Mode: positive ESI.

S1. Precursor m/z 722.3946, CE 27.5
81.034, 50 "C5H5O+"
91.055, 42 "C7H7+"
119.049, 44 "C8H7O+"
147.044, 44 "C9H7O2+"
175.039, 72 "C10H7O3+"
207.065, 100 "C11H11O4+"
269.080, 27 "C16H13O4+"
291.086, 43 "C15H15O6+"
457.258, 28
475.269, 95
Tentative composition C34H60NO15+.

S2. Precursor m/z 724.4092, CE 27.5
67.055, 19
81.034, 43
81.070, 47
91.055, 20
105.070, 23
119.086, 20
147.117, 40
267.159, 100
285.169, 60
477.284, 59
Fragments with one fitting formula: 147.117 C11H15+, 119.086 C9H11+, 105.070 C8H9+, 91.055 C7H7+, 81.070 C6H9+, 81.034 C5H5O+. Commonly read as 91.055 (benzyl or tropylium), though other structures fit.

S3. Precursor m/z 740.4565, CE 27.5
67.055, 40 "C5H7+"
81.070, 46 "C6H9+"
93.070, 51 "C7H9+"
95.086, 53 "C7H11+"
135.117, 46 "C10H15+"
163.112, 50 "C11H15O+"
227.128, 60 "C12H19O4+"
283.154, 46 "C15H23O5+"
335.257, 100 "C21H35O3+"
543.367, 72 "C33H51O6+"
Tentative composition C39H66NO12+.

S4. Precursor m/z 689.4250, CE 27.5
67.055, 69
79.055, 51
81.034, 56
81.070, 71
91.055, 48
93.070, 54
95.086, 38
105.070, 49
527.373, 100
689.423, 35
Losses from the precursor: C6H10O5 to 527.373. Fragments with one fitting formula: 105.070 C8H9+, 95.086 C7H11+, 93.070 C7H9+, 91.055 C7H7+. Commonly read as 91.055 (benzyl or tropylium), though other structures fit.

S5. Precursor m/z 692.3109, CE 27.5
83.050, 26 "C5H7O+"
97.029, 100 "C5H5O2+"
97.065, 26 "C6H9O+"
105.070, 24 "C8H9+"
125.060, 39 "C7H9O2+"
143.070, 29 "C7H11O3+"
145.101, 35 "C11H13+"
173.096, 28 "C12H13O+"
233.117, 23 "C14H17O3+"
347.149, 32 "C19H23O6+"
Ion C31H50NO16+, likely [M+NH4]+ of C31H46O16; structure open.

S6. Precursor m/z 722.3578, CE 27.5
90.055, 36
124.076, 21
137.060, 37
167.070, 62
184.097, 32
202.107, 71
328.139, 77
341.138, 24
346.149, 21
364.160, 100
Formula candidates: C33H56NO16+, score 0.79. If C33H56NO16+: assigned ions: 364.160 C15H26NO9+, 346.149 C15H24NO8+, 341.138 C20H21O5+, 328.139 C15H22NO7+, 202.107 C9H16NO4+, 184.097 C9H14NO3+, 167.070 C9H11O3+, 137.060 C8H9O2+.

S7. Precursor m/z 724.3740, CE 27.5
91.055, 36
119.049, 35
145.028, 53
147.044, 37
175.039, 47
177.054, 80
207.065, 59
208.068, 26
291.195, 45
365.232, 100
Fragments with one fitting formula: 91.055 C7H7+. Commonly read as 91.055 (benzyl or tropylium), though other structures fit.

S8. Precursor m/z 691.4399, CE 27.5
55.055, 28 "C4H7+"
67.055, 100 "C5H7+"
79.055, 54 "C6H7+"
81.034, 54 "C5H5O+"
81.070, 100 "C6H9+"
91.055, 47 "C7H7+"
93.070, 71 "C7H9+"
95.086, 58 "C7H11+"
105.070, 36 "C8H9+"
107.086, 35 "C8H11+"
Tentative composition C39H63O10+.

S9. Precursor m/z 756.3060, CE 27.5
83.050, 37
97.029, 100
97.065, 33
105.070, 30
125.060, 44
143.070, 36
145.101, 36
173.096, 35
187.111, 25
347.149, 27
Formula candidates: C35H50NO17+, score 0.81. The first would be C35H46O17 as [M+NH4]+. If C35H50NO17+: peaks explained: 347.149 C19H23O6+, 187.111 C13H15O+, 173.096 C12H13O+, 145.101 C11H13+, 143.070 C7H11O3+, 125.060 C7H9O2+, 105.070 C8H9+, 97.065 C6H9O+, 97.029 C5H5O2+, 83.050 C5H7O+.

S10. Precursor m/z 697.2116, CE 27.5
81.034, 8 "C5H5O+"
89.039, 10 "C7H5+"
91.055, 9 "C7H7+"
117.034, 27 "C8H5O+"
137.060, 57 "C8H9O2+"
145.028, 58 "C9H5O2+"
147.044, 11 "C9H7O2+"
149.060, 11 "C9H9O2+"
163.075, 9 "C10H11O2+"
177.054, 100 "C10H9O3+"
Tentative composition C35H37O15+.

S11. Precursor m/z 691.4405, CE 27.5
67.055, 81 "C5H7+"
79.055, 56 "C6H7+"
81.034, 51 "C5H5O+"
81.070, 100 "C6H9+"
91.055, 43 "C7H7+"
93.070, 61 "C7H9+"
95.086, 47 "C7H11+"
105.070, 33 "C8H9+"
107.086, 34 "C8H11+"
121.101, 29 "C9H13+"
Tentative composition C39H63O10+.

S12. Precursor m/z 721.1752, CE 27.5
315.049, 46 "C16H11O7+"
330.073, 21 "C17H14O7+•"
345.096, 100 "C18H17O7+"
585.138, 37 "C32H25O11+"
615.185, 97 "C34H31O11+"
616.189, 12
641.164, 47 "C35H29O12+ loss of CH4O4"
657.160, 12 "C35H29O13+ loss of CH2O2 + H2O"
659.175, 18 "C35H31O13+ loss of CH2O3"
721.174, 11 "precursor"
Ion C36H33O16+, likely [M+H]+ of C36H32O16; structure open.

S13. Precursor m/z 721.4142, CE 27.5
67.055, 87 "C5H7+"
79.055, 44 "C6H7+"
81.070, 56 "C6H9+"
91.055, 44 "C7H7+"
93.070, 52 "C7H9+"
95.050, 70 "C6H7O+"
109.065, 60 "C7H9O+"
135.080, 44 "C9H11O+"
273.185, 39 "C18H25O2+"
291.195, 100 "C18H27O3+"
Tentative composition C39H61O12+.

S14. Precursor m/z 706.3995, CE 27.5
67.055, 39 "C5H7+"
79.055, 36 "C6H7+"
81.034, 100 "C5H5O+"
81.070, 37 "C6H9+"
91.055, 32 "C7H7+"
95.050, 36 "C6H7O+"
267.159, 88 "C15H23O4+"
459.274, 91
477.284, 55
544.371, 39 "C25H54NO11+"
Tentative composition C34H60NO14+.

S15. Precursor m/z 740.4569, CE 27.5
67.055, 50 "C5H7+"
81.070, 45 "C6H9+"
93.070, 64 "C7H9+"
95.086, 63 "C7H11+"
135.117, 58 "C10H15+"
163.112, 72 "C11H15O+"
227.128, 92 "C12H19O4+"
283.154, 100 "C15H23O5+"
335.258, 98 "C21H35O3+"
543.368, 85 "C33H51O6+"
Tentative composition C39H66NO12+.

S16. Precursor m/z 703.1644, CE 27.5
178.062, 11 "C10H10O3+•"
315.050, 45 "C16H11O7+"
330.073, 20 "C17H14O7+•"
345.096, 100 "C18H17O7+"
417.023, 10
447.072, 13 "C24H15O9+"
641.164, 39 "C35H29O12+ loss of CH2O3"
675.166, 10
685.154, 31 "C36H29O14+ loss of H2O"
703.165, 59 "precursor"
Ion C36H31O15+, likely [M+H]+ of C36H30O15; structure open.

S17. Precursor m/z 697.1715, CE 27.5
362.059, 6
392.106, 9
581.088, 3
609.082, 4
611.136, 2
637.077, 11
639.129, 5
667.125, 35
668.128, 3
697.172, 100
Unknown.

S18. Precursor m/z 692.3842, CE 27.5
81.034, 82 "C5H5O+"
91.055, 32 "C7H7+"
95.050, 32 "C6H7O+"
193.122, 55 "C12H17O2+"
211.133, 82 "C12H19O3+"
267.159, 43 "C15H23O4+"
285.169, 71 "C15H25O5+"
477.284, 33
495.295, 100 "C27H43O8+"
596.115, 38
A weak lead: MGDG 24:4;O4, C33H54O14, [M+NH4]+.

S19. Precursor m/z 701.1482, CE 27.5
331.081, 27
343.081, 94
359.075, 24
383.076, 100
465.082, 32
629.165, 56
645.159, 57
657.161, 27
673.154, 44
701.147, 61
Losses from the precursor: CO to 673.154. Formula candidates: C36H29O15+, score 0.48.

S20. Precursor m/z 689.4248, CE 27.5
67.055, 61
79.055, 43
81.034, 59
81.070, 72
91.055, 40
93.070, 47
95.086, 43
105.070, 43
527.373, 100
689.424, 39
Losses from the precursor: C6H10O5 to 527.373. Fragments with one fitting formula: 105.070 C8H9+, 95.086 C7H11+, 93.070 C7H9+, 91.055 C7H7+. Commonly read as 91.055 (benzyl or tropylium), though other structures fit.

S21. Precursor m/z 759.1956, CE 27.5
69.034, 5 "C4H5O+"
71.050, 9 "C4H7O+"
85.029, 17 "C4H5O2+"
97.029, 7 "C5H5O2+"
115.039, 5 "C5H7O3+"
129.055, 4
133.049, 3
137.023, 4
303.049, 4
319.044, 100 "C15H11O8+"
Tentatively CC1OC(OCC2OC(Oc3c(-c4cc(O)c(O)c(O)c4)oc4cc(O)cc(O)c4c3=O)C(OC3OCC(O)C(O)C3O)C(O)C2O)C(O)C(O)C1O or a related isomer (C32H38O21, [M+H]+). Likely class: Flavonoids.

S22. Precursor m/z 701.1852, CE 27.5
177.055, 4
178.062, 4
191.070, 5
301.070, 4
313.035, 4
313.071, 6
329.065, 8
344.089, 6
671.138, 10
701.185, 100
Formula candidates: C37H33O14+, score 0.67. The first would be C37H32O14 as [M+H]+. If C37H33O14+: assigned ions: 671.138 C35H27O14+, 329.065 C17H13O7+, 313.071 C17H13O6+, 313.035 C16H9O7+, 301.070 C16H13O6+, 191.070 C11H11O3+, 177.055 C10H9O3+.

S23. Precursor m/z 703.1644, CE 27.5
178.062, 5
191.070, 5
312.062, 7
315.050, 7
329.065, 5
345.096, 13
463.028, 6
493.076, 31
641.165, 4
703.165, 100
Formula candidates: C36H31O15+, score 0.79; C28H35N2O17S+, score 0.10. The first would be C36H30O15 as [M+H]+. If C36H31O15+: assigned ions: 641.165 C35H29O12+, 493.076 C25H17O11+, 345.096 C18H17O7+, 329.065 C17H13O7+, 315.050 C16H11O7+, 191.070 C11H11O3+.

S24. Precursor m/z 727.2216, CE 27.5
89.039, 8 "C7H5+"
117.034, 24 "C8H5O+"
145.028, 63 "C9H5O2+"
149.060, 9 "C9H9O2+"
167.070, 7 "C9H11O3+"
177.054, 100 "C10H9O3+"
261.075, 20 "C14H13O5+"
285.075, 5 "C16H13O5+"
303.085, 6 "C16H15O6+"
425.107, 12 "C19H21O11+"
Ion C36H39O16+, likely [M+H]+ of C36H38O16; structure open.

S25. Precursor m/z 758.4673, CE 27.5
67.055, 81 "C5H7+"
79.055, 86 "C6H7+"
81.034, 65 "C5H5O+"
81.071, 86 "C6H9+"
91.055, 100 "C7H7+"
93.070, 86 "C7H9+"
105.070, 91 "C8H9+"
119.086, 69 "C9H11+"
211.133, 67 "C12H19O3+"
543.368, 86
Ion C39H68NO13+, likely [M+NH4]+ of C39H64O13; structure open.

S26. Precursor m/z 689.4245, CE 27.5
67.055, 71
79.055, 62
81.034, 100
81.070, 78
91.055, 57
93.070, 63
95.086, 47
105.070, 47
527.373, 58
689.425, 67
Losses from the precursor: C6H10O5 to 527.373. Fragments with one fitting formula: 105.070 C8H9+, 95.086 C7H11+, 93.070 C7H9+, 91.055 C7H7+, 81.070 C6H9+. Commonly read as 91.055 (benzyl or tropylium), though other structures fit.

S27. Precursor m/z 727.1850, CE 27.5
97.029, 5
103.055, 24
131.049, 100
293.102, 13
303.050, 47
Formula candidates: C35H35O17+, score 0.80. The first would be C35H34O17 as [M+H]+. If C35H35O17+: fragment formulas: 303.050 C15H11O7+, 293.102 C15H17O6+, 131.049 C9H7O+, 103.055 C8H7+, 97.029 C5H5O2+.

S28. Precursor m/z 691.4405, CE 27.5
67.055, 81 "C5H7+"
79.055, 52 "C6H7+"
81.034, 55 "C5H5O+"
81.070, 100 "C6H9+"
83.050, 33 "C5H7O+"
91.055, 46 "C7H7+"
93.070, 60 "C7H9+"
95.086, 55 "C7H11+"
105.070, 36 "C8H9+"
107.086, 35 "C8H11+"
Tentative composition C39H63O10+.

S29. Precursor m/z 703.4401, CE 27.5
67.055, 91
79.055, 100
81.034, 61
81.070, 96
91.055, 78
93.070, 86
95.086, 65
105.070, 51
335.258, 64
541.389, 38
Losses from the precursor: C6H10O5 to 541.389. Fragments with one fitting formula: 105.070 C8H9+, 95.086 C7H11+, 93.070 C7H9+, 91.055 C7H7+. Commonly read as 91.055 (benzyl or tropylium), though other structures fit.

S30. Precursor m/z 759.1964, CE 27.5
69.034, 4 "C4H5O+"
85.029, 5 "C4H5O2+"
97.029, 4
137.023, 4
229.049, 4
303.049, 100 "C15H11O7+"
465.102, 19 "C21H21O12+"
Tentatively O=c1c(OC2OC(CO)C(O)C(O)C2OC2OCC(O)C(O)C2O)c(-c2ccc(O)c(O)c2)oc2cc(OC3OC(CO)C(O)C(O)C3O)cc(O)c12 or a related isomer (C32H38O21, [M+H]+). Likely class: Flavonoids.
Structure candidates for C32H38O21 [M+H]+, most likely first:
O=c1c(OC2OC(CO)C(O)C(O)C2OC2OCC(O)C(OC3OC(CO)C(O)C(O)C3O)C2O)c(-c2ccc(O)c(O)c2)oc2cc(O)cc(O)c12 0.07
O=c1c(OC2OC(CO)C(O)C(O)C2OC2OCC(O)C(O)C2O)c(-c2ccc(O)c(O)c2)oc2cc(OC3OC(CO)C(O)C(O)C3O)cc(O)c12 0.04
something else 0.89

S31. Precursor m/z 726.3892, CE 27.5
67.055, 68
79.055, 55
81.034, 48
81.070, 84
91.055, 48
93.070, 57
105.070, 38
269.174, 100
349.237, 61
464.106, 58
Fragments with one fitting formula: 105.070 C8H9+, 93.070 C7H9+, 91.055 C7H7+, 81.070 C6H9+, 81.034 C5H5O+, 79.055 C6H7+. Commonly read as 91.055 (benzyl or tropylium), though other structures fit.

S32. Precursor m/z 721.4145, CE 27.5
67.055, 75 "C5H7+"
79.055, 45 "C6H7+"
81.070, 63 "C6H9+"
91.055, 45 "C7H7+"
93.070, 51 "C7H9+"
95.050, 70 "C6H7O+"
109.065, 57 "C7H9O+"
135.080, 43 "C9H11O+"
291.195, 100 "C18H27O3+"
559.362, 40 "C33H51O7+"
Tentative composition C39H61O12+.

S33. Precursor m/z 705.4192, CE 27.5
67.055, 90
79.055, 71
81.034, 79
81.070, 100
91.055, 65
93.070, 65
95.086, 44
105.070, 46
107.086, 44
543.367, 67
Losses from the precursor: C6H10O5 to 543.367. Fragments with one fitting formula: 107.086 C8H11+, 105.070 C8H9+, 95.086 C7H11+, 93.070 C7H9+, 91.055 C7H7+, 81.070 C6H9+, 81.034 C5H5O+. Commonly read as 91.055 (benzyl or tropylium), though other structures fit.

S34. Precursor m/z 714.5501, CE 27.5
67.055, 10 "C5H7+"
79.055, 9 "C6H7+"
81.070, 9 "C6H9+"
93.070, 8 "C7H9+"
94.066, 16 "C6H8N+"
95.086, 8 "C7H11+"
262.253, 100 "C18H32N+"
280.263, 8 "C18H34NO+"
516.477, 25 "C34H62NO2+"
534.488, 17 "C34H64NO3+"
A weak lead: HexCer 34:2;O3, C40H75NO9, [M+H]+.
